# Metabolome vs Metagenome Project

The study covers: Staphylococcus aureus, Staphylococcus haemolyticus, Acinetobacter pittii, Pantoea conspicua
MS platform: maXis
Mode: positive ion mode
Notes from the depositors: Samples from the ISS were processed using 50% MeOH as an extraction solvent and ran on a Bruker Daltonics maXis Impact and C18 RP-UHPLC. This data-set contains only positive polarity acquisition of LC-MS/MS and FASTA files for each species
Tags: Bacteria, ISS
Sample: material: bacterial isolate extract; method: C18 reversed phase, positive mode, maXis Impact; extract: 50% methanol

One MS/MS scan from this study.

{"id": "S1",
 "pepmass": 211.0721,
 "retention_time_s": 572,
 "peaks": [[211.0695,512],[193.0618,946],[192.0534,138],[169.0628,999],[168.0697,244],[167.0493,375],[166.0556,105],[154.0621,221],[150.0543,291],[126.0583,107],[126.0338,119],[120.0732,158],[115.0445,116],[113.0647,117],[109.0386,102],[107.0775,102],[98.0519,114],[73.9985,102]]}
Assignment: Precursor loses H2O to 193.0618.
